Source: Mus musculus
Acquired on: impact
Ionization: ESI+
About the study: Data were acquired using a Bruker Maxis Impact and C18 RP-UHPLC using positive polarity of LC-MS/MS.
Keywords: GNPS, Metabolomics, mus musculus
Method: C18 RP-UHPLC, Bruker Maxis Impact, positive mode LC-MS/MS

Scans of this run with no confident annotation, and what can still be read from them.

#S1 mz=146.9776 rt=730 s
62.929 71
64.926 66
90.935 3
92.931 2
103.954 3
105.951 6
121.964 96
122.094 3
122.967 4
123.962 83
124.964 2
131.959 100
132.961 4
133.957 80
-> Likely inorganic or metal-containing ion. (p = 0.80)

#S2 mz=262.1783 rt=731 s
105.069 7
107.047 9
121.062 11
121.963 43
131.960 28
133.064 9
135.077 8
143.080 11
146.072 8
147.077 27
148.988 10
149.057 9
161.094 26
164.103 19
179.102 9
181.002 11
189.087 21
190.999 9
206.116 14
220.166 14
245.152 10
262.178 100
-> Ion formula probably C16H24NO2+. Much of the strong signal is not assigned to this ion.

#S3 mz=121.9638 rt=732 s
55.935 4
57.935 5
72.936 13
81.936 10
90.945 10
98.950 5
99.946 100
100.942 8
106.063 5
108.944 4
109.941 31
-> Likely inorganic or metal-containing ion. (p = 0.80)

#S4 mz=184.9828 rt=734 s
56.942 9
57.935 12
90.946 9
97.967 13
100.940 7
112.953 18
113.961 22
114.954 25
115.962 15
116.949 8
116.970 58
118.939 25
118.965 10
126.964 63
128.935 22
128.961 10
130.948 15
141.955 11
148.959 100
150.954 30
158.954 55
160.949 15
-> Likely inorganic or metal-containing ion. (p = 0.80)

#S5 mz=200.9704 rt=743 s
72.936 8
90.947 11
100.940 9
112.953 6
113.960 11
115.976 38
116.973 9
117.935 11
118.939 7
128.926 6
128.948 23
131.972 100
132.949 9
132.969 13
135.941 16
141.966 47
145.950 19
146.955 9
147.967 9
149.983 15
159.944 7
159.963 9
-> Likely inorganic or metal-containing ion. (p = 0.80)

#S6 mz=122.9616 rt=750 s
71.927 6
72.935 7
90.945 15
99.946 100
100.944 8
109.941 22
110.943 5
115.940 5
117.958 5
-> Likely inorganic or metal-containing ion. (p = 0.80)
